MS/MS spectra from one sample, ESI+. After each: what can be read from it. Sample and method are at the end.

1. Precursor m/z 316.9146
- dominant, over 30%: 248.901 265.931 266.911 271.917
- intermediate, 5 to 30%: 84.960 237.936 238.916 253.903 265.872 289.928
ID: Reads as inorganic or metal-containing ion. Estimated probability 0.80. Elutes at 12.7 min.

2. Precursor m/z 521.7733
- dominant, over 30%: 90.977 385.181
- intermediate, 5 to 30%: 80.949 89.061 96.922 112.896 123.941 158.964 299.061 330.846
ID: Low-mass fragments fit 89.061 C4H9O2+. Often a marker: 89.061 (polyethylene glycol unit); isomers are possible. Elutes at 12.0 min.

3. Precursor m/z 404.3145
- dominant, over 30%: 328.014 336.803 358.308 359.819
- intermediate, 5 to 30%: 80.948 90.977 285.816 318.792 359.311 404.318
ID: Unassigned. Elutes at 11.7 min.

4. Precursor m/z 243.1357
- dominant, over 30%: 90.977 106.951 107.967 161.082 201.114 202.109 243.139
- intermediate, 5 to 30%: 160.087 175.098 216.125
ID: Mass differences fit HCN to 216.125. Low-mass fragments fit 160.087 C9H10N3+. Elutes at 12.0 min.

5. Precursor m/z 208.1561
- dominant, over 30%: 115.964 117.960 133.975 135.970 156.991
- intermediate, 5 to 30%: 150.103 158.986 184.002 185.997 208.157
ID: Best ion formula, uncertain: C10H18N5+. The call may need more than this one scan. Much of the strong signal is not assigned to this ion. Elutes at 12.1 min.

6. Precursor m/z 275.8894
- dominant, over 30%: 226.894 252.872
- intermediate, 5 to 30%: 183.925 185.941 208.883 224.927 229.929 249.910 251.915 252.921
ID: Reads as inorganic or metal-containing ion. Estimated probability 0.80. Elutes at 12.7 min.

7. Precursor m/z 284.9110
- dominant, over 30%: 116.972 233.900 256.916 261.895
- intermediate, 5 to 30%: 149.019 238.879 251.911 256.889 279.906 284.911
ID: Mass differences fit CO to 256.916. Elutes at 12.0 min.

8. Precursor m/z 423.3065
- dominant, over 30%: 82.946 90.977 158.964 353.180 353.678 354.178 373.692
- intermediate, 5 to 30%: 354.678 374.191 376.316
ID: Unassigned. Elutes at 11.9 min.

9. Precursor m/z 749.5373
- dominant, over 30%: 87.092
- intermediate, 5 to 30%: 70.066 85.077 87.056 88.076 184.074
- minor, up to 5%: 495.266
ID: Low-mass fragments fit 88.076 C4H10NO+, 87.092 C4H11N2+, 87.056 C3H7N2O+, 85.077 C4H9N2+, 70.066 C4H8N+. Elutes at 11.8 min.

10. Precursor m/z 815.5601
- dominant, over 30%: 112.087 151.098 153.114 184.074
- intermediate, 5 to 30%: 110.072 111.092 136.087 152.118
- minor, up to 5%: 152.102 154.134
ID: Low-mass fragments fit 153.114 C7H13N4+, 152.118 C8H14N3+, 136.087 C7H10N3+, 112.087 C5H10N3+, 111.092 C6H11N2+, 110.072 C5H8N3+. Elutes at 11.9 min.

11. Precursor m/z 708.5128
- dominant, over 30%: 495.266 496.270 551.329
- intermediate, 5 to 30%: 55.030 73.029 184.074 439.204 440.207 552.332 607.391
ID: Low-mass fragments fit 73.029 C3H5O2+, 55.030 C2H3N2+. Elutes at 11.8 min.

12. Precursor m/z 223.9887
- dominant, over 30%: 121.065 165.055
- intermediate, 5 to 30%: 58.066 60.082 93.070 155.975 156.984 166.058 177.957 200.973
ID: Reads as inorganic or metal-containing ion. A better scan would help confirm this. Estimated probability 0.78. Elutes at 12.6 min.

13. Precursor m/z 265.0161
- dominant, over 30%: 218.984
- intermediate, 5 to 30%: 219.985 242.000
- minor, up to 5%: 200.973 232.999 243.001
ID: Reads as inorganic or metal-containing ion. Estimated probability 0.80. Elutes at 12.6 min.

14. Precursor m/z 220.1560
- dominant, over 30%: 82.946 110.072 [C5H8N3+] 112.087 [C5H10N3+] 136.087 [C7H10N3+] 137.082 [C6H9N4+] 138.103 [C7H12N3+] 162.103 [C9H12N3+] 177.114 178.109 [C8H12N5+] 220.155 [precursor]
ID: Best ion formula, uncertain: C11H18N5+. Estimated probability 0.52. Elutes at 12.3 min.

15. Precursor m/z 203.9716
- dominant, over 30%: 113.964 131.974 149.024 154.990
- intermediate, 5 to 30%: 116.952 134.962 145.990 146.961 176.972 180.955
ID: Reads as inorganic or metal-containing ion. Estimated probability 0.80. Elutes at 12.7 min.

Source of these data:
Species: Mus musculus
Instrument: Q Exactive Plus
Strain: Neuro-2a
Treatment: acetamiprid
Material: cells
Dataset: Integrated non-targeted lipidomics and metabolomics analyses for fluctuations of neonicotinoids imidacloprid and acetamiprid on Neuro-2a cells
MassIVE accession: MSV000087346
